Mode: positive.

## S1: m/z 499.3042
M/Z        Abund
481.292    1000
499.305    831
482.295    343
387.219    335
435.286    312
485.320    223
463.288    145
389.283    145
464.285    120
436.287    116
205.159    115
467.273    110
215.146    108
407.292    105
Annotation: Precursor loses H2O to 481.292. Ion formula probably C30H43O6+. Retention time: 268 s.

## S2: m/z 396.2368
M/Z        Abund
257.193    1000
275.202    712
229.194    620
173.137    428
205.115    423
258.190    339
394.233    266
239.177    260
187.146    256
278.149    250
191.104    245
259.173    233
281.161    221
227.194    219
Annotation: Ion formula probably C21H34NO6+. Some main peaks are unassigned, so the spectrum may be mixed. Retention time: 262 s.

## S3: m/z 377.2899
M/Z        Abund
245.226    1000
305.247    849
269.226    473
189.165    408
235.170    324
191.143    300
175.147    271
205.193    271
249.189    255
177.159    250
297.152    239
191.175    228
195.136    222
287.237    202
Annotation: Ranked ion formulas (unconfirmed): C20H41O6+ 0.10. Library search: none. Retention time: 229 s.

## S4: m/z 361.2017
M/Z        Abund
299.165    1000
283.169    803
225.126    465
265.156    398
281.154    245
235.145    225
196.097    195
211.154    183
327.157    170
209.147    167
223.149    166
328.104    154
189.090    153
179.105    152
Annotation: Ion formula probably C21H29O5+. Retention time: 264 s.

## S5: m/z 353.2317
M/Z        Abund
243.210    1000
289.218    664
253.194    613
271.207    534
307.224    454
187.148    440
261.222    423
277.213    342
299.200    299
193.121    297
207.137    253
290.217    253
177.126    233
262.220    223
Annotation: Precursor loses 3 H2O to 299.200. Likely formula C20H32O5 ([M+H]+, ion C20H33O5+). Retention time: 267 s.

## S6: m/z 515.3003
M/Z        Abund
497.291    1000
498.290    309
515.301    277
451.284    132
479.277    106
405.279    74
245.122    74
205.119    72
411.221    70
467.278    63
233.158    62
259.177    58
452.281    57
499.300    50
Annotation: Precursor loses H2O to 497.291, CH2O2 + H2O to 451.284. [M+H]+ of C30H42O7; best candidate, uncertain: Cucurbitacin I, CC(C)(O)C=CC(=O)C(C)(O)C1C(O)CC2(C)C3CC=C4C(C=C(O)C(=O)C4(C)C)C3(C)C(=O)CC12C. Estimated probability 0.56. Retention time: 285 s.
Possible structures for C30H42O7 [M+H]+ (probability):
  Cucurbitacin I, CC(C)(O)C=CC(=O)C(C)(O)C1C(O)CC2(C)C3CC=C4C(C=C(O)C(=O)C4(C)C)C3(C)C(=O)CC12C (0.56)
  Pseudolarolide F, CC1CC2(CC(C)C3C(CC4(C)CCCC5C6=CC(O)(CCC34C)OC6=CC(=O)OC5(C)C)O2)OC1=O (0.30)
  not listed (0.14)

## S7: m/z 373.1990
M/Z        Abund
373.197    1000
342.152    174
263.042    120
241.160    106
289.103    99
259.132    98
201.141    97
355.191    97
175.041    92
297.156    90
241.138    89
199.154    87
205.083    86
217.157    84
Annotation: Ion formula probably C20H30NaO5+. This scan alone may not settle the call. Retention time: 284 s.

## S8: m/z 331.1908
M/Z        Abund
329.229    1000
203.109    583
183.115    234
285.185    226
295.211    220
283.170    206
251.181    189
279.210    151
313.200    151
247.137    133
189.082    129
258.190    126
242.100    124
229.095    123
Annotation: Precursor loses CH2O2 to 285.185. Ion formula probably C20H27O4+. Some main peaks are unassigned, so the spectrum may be mixed. Retention time: 329 s.

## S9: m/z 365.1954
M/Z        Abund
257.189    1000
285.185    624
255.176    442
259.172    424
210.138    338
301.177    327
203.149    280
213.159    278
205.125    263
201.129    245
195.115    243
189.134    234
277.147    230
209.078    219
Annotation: Composition C20H29O6+; not identified further. Some main peaks are unassigned, so the spectrum may be mixed. Retention time: 271 s.

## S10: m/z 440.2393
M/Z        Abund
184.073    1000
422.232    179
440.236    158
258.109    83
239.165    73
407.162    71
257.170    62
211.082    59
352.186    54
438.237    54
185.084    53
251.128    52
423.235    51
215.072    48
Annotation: Ion formula probably C19H39NO8P+. Estimated probability 0.57. Retention time: 211 s.
Possible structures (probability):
  CCCCCC(=O)OC(COC(=O)CCCC)COP(=O)(O)OCC[N+](C)(C)C as [M]+ (0.06)
  CCCCCC(=O)OC(COC(=O)CCCC)COP(=O)([O-])OCC[N+](C)(C)C as [M+H]+ (in silico) (0.05)
  CCCCCC(=O)OCC(COP(=O)([O-])OCC[N+](C)(C)C)OC(=O)CCCC as [M+H]+ (in silico) (0.03)
  not listed (0.86)

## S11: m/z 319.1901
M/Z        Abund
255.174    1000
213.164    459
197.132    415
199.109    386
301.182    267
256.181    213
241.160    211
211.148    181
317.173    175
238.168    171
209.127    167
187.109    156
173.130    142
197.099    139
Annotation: Precursor loses CH2O2 + H2O to 255.174. Likely formula C19H26O4 ([M+H]+, ion C19H27O4+). Retention time: 259 s.

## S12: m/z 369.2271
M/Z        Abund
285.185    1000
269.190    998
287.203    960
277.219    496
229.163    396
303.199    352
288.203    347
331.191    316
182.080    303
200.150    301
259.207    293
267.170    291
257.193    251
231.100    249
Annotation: Likely formula C20H32O6 ([M+H]+, ion C20H33O6+). Retention time: 286 s.

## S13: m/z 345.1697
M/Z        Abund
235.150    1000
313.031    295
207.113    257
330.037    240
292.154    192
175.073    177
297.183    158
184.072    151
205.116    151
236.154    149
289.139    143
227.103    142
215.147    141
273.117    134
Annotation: Ion formula probably C20H25O5+. Some main peaks are unassigned, so the spectrum may be mixed. Retention time: 228 s.

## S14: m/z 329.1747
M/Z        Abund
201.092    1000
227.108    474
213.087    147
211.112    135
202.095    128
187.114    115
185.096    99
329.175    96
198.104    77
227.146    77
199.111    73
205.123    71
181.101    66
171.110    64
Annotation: Likely formula C20H24O4 ([M+H]+, ion C20H25O4+). Class: Prenol lipids. Estimated probability 0.84. Retention time: 254 s.

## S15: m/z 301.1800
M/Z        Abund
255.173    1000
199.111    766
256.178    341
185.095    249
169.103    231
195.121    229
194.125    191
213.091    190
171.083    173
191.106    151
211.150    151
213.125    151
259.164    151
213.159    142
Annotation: Composition C19H25O3+; not identified further. Some main peaks are unassigned, so the spectrum may be mixed. Retention time: 246 s.

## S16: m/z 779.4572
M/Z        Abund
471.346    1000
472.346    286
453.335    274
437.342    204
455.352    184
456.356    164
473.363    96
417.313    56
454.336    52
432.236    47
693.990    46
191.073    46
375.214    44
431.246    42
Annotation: Precursor loses C12H20O10 to 455.352. Ion formula probably C42H67O13+. Estimated probability 0.83. Retention time: 279 s.

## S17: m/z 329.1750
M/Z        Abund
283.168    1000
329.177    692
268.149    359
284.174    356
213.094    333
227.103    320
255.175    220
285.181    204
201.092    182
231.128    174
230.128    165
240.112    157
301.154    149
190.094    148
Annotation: Precursor loses CH2O2 to 283.168, C2H2O3 to 255.175. No confident formula. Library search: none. Retention time: 315 s.

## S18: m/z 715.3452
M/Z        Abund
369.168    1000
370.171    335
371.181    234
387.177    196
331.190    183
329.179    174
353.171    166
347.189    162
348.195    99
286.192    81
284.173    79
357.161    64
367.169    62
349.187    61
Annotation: Ion formula probably C40H52NaO10+. Estimated probability 0.81. Retention time: 255 s.

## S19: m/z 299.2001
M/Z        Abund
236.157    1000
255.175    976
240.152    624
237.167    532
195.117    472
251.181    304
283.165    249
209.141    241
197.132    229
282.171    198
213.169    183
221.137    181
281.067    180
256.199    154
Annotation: Ion formula probably C20H27O2+. Retention time: 291 s.

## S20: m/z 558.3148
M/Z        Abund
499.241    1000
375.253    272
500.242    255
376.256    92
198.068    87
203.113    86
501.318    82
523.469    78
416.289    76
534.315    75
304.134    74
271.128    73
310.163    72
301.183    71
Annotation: Precursor loses C3H9N to 499.241. Ion formula probably C26H50NNaO8P+. Another ion of the same compound would help confirm this. Estimated probability 0.75. Retention time: 318 s.

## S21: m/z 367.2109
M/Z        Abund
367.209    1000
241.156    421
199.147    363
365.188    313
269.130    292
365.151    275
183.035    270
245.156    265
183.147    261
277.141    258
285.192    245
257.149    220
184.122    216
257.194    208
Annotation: Ion formula probably C20H31O6+. This scan alone may not settle the call. Some main peaks are unassigned, so the spectrum may be mixed. Retention time: 224 s.

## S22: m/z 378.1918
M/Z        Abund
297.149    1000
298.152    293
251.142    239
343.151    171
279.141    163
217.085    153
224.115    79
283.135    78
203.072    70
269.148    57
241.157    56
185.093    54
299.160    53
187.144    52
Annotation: Ion formula probably C20H28NO6+. Estimated probability 0.82. Retention time: 225 s.

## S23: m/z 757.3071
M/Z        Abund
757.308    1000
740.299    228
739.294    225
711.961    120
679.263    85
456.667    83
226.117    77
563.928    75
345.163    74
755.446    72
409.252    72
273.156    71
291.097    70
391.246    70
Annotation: Precursor loses H2O to 739.294, C6H6 to 679.263. No confident formula. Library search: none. Retention time: 324 s.

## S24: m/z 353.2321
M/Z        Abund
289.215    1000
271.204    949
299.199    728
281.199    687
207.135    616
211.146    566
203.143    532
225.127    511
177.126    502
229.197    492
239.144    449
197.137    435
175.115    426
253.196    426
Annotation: Composition C20H33O5+; not identified further. Some main peaks are unassigned, so the spectrum may be mixed. Retention time: 305 s.

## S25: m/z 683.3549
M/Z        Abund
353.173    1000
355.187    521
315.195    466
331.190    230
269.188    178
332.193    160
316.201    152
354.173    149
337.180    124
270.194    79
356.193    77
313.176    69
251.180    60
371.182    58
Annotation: Ion formula probably C40H52NaO8+. Estimated probability 0.72. Retention time: 292 s.

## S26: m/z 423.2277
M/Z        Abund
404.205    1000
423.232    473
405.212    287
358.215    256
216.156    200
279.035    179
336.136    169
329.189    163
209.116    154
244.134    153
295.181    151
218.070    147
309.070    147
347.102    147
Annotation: Ion formula probably C25H31N2O4+. Retention time: 226 s.

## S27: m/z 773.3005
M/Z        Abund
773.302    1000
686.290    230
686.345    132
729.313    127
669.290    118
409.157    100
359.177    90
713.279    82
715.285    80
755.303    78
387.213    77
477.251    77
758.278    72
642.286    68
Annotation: Precursor loses CO2 to 729.313, C2H4O2 to 713.279. No confident formula. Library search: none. Retention time: 324 s.

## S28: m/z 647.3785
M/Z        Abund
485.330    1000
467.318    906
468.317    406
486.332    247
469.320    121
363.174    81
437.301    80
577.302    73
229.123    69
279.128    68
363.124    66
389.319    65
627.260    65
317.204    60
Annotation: Composition C36H55O10+; not identified further. Retention time: 324 s.

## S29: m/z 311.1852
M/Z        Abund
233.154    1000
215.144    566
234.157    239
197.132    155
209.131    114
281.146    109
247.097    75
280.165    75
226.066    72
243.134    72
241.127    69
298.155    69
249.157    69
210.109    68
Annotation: Likely formula C17H26O5 ([M+H]+, ion C17H27O5+). Estimated probability 0.73. Retention time: 289 s.

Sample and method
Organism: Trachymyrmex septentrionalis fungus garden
Instrument: maXis
Study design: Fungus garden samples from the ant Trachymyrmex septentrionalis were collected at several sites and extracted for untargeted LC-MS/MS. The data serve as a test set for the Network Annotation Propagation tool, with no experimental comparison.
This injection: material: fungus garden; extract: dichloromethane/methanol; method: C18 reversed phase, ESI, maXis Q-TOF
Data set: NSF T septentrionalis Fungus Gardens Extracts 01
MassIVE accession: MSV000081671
